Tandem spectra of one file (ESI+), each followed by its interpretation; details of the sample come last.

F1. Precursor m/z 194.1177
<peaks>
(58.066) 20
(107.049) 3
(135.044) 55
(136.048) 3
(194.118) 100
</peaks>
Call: [M]+ of C11H16NO2; best candidate, uncertain: (4-carboxyphenyl)methyl-trimethylazanium, C[N+](C)(C)Cc1ccc(C(=O)O)cc1. Confidence 0.58. Observed at 0.0 min.
Peak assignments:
194.118 C11H16NO2+ (precursor)
135.044 C8H7O2+ (C3H9N lost)
107.049 C7H7O+ (C4H9NO lost)
58.066 C3H8N+
Chance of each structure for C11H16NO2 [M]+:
(4-carboxyphenyl)methyl-trimethylazanium, C[N+](C)(C)Cc1ccc(C(=O)O)cc1 (0.58)
(3-carboxyphenyl)methyl-trimethylazanium, C[N+](C)(C)Cc1cccc(C(=O)O)c1 (0.06)
other (0.36)

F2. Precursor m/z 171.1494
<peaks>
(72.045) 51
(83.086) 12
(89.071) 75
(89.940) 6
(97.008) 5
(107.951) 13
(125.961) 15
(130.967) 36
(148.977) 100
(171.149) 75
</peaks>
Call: Tentative composition C9H19N2O+. Observed at 0.1 min.

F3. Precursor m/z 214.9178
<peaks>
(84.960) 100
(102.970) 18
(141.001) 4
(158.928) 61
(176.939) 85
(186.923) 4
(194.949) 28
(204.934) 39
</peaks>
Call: Likely inorganic or metal-containing ion. Confidence 0.80. Observed at 0.1 min.

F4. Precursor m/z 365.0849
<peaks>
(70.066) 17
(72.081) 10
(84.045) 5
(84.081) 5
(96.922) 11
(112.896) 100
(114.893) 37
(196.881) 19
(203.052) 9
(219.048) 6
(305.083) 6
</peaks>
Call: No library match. Formula: undetermined. Low-mass fragments fit 84.045 C4H6NO+, 72.081 C4H10N+, 70.066 C4H8N+. Often a marker: 70.066 (proline immonium); isomers are possible. Observed at 0.3 min.

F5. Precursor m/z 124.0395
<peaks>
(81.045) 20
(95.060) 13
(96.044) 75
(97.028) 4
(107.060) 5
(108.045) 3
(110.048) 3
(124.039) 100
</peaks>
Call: C6H6NO2+; most likely C6H5NO2 as [M+H]+. No structure assigned. Confidence 0.75. Observed at 0.3 min.
Peak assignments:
124.039 C6H6NO2+ (precursor)
97.028 C5H5O2+ (HCN lost)
96.044 C5H6NO+ (CO lost)
Chance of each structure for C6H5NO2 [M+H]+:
5-iminocyclohex-3-ene-1,2-dione, N=C1C=CC(=O)C(=O)C1 (0.06)
6-iminocyclohex-3-ene-1,2-dione, N=C1CC=CC(=O)C1=O (0.06)
other (0.88)

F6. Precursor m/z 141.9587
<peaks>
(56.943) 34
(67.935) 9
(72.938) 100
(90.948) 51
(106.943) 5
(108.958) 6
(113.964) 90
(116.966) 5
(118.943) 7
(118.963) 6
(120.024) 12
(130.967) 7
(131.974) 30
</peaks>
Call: Likely inorganic or metal-containing ion. Confidence 0.80. Observed at 0.1 min.

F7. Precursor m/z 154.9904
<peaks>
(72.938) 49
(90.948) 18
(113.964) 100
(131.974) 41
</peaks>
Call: Likely inorganic or metal-containing ion. Confidence 0.80. Observed at 0.1 min.

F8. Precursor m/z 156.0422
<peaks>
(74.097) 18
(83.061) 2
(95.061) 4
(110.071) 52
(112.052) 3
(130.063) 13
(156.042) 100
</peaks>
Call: Likely inorganic or metal-containing ion. This scan alone may not settle the call. Confidence 0.78. Observed at 0.2 min.

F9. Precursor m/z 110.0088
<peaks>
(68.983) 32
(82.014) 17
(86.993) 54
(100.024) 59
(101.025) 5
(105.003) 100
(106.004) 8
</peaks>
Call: Probably not a sample metabolite as such: magnesium adduct ion, MgC3H4NO2+. Confidence 0.96. Observed at 0.2 min.

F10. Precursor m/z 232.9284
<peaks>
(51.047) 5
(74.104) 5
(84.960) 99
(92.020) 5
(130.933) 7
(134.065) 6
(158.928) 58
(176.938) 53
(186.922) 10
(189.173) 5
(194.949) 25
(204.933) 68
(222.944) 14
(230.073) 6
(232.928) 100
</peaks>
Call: Likely inorganic or metal-containing ion. Confidence 0.80. Observed at 0.1 min.

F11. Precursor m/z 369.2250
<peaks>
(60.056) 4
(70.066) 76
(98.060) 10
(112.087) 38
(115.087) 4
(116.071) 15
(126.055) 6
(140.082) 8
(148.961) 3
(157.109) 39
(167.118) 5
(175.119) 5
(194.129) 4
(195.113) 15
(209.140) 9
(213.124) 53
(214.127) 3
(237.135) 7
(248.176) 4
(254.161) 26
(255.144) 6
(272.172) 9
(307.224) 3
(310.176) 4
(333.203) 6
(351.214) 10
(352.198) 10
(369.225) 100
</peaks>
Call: [M+H]+ of C16H28N6O4; probably H-arg-pro-pro-oh sulfate salt, NC(N)=NCCCC(N)C(=O)N1CCCC1C(=O)N1CCCC1C(=O)O or a near isomer. Likely class: Polypeptides. Confidence 0.76. Observed at 0.3 min.
Peak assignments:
369.225 C16H29N6O4+ (precursor)
352.198 C16H26N5O4+ (NH3 lost)
351.214 C16H27N6O3+ (H2O lost)
333.203 C16H25N6O2+ (2 H2O lost)
310.176 C15H24N3O4+ (CH5N3 lost)
307.224 C15H27N6O+ (CH2O3 lost)
272.172 C11H22N5O3+ (C5H7NO lost)
254.161 C11H20N5O2+
248.176 C14H22N3O+
237.135 C11H17N4O2+
213.124 C10H17N2O3+
209.140 C10H17N4O+
195.113 C10H15N2O2+
194.129 C10H16N3O+
175.119 C6H15N4O2+
167.118 C9H15N2O+
157.109 C6H13N4O+
140.082 C6H10N3O+
126.055 C6H8NO2+
116.071 C5H10NO2+
115.087 C5H11N2O+
112.087 C5H10N3+
98.060 C5H8NO+
70.066 C4H8N+
Chance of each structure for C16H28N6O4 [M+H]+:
H-arg-pro-pro-oh sulfate salt, NC(N)=NCCCC(N)C(=O)N1CCCC1C(=O)N1CCCC1C(=O)O (0.76)
other (0.24)

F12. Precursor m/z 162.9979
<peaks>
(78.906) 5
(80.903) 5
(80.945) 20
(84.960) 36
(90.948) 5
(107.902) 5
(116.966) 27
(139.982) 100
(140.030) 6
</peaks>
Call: Likely inorganic or metal-containing ion. Confidence 0.80. Observed at 0.1 min.

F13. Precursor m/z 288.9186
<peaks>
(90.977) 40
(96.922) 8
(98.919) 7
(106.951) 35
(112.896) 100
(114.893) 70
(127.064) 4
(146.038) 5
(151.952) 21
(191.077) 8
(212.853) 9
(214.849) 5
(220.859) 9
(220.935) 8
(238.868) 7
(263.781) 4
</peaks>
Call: Likely inorganic or metal-containing ion. Confidence 0.80. Observed at 0.2 min.

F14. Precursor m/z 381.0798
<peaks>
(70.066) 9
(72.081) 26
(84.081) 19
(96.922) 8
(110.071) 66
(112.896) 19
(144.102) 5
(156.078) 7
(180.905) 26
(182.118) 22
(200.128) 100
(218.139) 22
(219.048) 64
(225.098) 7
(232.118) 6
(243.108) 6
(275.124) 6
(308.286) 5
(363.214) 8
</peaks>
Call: Likely inorganic or metal-containing ion. This scan alone may not settle the call. Confidence 0.78. Observed at 0.3 min.

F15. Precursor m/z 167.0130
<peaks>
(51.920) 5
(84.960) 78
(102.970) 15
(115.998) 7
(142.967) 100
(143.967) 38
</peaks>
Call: Likely inorganic or metal-containing ion. Confidence 0.80. Observed at 0.1 min.

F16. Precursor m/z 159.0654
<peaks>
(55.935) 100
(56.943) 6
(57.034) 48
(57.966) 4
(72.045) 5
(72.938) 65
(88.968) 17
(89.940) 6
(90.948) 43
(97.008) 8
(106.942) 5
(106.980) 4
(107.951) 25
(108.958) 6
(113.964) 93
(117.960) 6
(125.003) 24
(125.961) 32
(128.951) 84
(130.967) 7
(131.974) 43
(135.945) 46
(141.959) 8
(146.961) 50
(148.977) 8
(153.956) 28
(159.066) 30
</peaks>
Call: Tentative composition C7H11O4+. This scan alone may not settle the call. Much of the strong signal is not assigned to this ion. Observed at 0.0 min.

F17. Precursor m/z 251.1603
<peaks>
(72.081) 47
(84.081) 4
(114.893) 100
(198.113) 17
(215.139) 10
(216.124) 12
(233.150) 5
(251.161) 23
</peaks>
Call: C10H23N2O5+; most likely C10H22N2O5 as [M+H]+. No structure assigned. Much of the strong signal is not assigned to this ion. Observed at 0.2 min.

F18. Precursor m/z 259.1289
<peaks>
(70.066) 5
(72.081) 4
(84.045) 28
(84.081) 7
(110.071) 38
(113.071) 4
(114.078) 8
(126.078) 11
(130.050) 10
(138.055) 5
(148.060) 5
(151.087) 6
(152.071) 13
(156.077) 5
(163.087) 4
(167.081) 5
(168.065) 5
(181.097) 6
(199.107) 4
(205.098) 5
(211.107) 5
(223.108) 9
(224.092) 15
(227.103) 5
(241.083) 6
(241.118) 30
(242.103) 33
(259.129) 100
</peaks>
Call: C11H19N2O5+; most likely C11H18N2O5 as [M+H]+. No structure assigned. Confidence 0.78. Observed at 0.3 min.
Peak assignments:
259.129 C11H19N2O5+ (precursor)
242.103 C11H16NO5+ (NH3 lost)
241.118 C11H17N2O4+ (H2O lost)
227.103 C10H15N2O4+ (CH4O lost)
224.092 C11H14NO4+ (H2O + NH3 lost)
223.108 C11H15N2O3+ (2 H2O lost)
211.107 C10H15N2O3+ (CH4O2 lost)
205.098 C11H13N2O2+ (3 H2O lost)
199.107 C9H15N2O3+ (C2H4O2 lost)
181.097 C9H13N2O2+ (C2H6O3 lost)
168.065 C8H10NO3+ (C3H9NO2 lost)
167.081 C8H11N2O2+ (C3H8O3 lost)
163.087 C9H11N2O+ (C2H8O4 lost)
152.071 C8H10NO2+
151.087 C8H11N2O+
148.060 C5H10NO4+
138.055 C7H8NO2+
130.050 C5H8NO3+
113.071 C5H9N2O+
84.081 C5H10N+
84.045 C4H6NO+
72.081 C4H10N+
70.066 C4H8N+

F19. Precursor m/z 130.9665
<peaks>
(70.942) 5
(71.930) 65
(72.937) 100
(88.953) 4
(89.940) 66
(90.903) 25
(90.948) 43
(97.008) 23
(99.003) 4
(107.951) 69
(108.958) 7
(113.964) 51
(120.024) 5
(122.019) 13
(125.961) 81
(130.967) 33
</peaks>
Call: Probably not a sample metabolite as such: iron adduct ion, FeC2H5NO2+. Confidence 0.97. Observed at 0.0 min.

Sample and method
Organism or sample type: Homo sapiens
Instrument: Q Exactive
Material: saliva
Time: 16:00 h
Extract: 80% methanol
Title: SEED - Saliva Dataset
